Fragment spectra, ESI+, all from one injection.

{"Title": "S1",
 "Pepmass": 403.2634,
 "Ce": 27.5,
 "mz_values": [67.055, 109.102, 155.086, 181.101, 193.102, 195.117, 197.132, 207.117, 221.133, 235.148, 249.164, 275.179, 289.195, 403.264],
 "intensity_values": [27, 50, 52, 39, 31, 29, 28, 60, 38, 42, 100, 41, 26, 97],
 "label": ["C5H7+", "C8H13+", "C12H11+", "C14H13+", "C15H13+", "C15H15+", "C15H17+", "C16H15+", "C17H17+", "C18H19+", "C19H21+", "C21H23+", "", "C28H35O2+ precursor"]}
Annotation: Ion formula probably C28H35O2+. Estimated probability 0.82.

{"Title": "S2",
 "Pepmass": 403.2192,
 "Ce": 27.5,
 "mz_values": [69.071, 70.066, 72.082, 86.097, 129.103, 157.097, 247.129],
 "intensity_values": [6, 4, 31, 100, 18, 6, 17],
 "label": ["C5H9+", "C4H8N+", "C4H10N+", "C5H12N+", "C6H13N2O+", "C7H13N2O2+", "C10H19N2O5+"]}
Annotation: C17H31N4O7+; most likely C17H30N4O7 as [M+H]+. No structure assigned. Estimated probability 0.89.

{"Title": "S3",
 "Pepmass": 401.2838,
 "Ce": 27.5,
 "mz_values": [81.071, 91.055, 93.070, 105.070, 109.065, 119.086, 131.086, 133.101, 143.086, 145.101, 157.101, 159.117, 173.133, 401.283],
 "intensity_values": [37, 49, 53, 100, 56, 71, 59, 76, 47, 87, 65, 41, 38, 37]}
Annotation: Candidate ion formulas, none certain: C29H37O+, score 0.89. Assuming C29H37O+: fragments: 173.133 C13H17+, 159.117 C12H15+, 157.101 C12H13+, 145.101 C11H13+, 143.086 C11H11+, 133.101 C10H13+, 131.086 C10H11+, 119.086 C9H11+, 109.065 C7H9O+, 105.070 C8H9+, 93.070 C7H9+, 91.055 C7H7+, 81.071 C6H9+. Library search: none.

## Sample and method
Organism listed for the study: Lycium chinense
Acquired on: Q Exactive
Data set: Reference metabolome of Lycium chinense, several tissues, redundant spectra removed
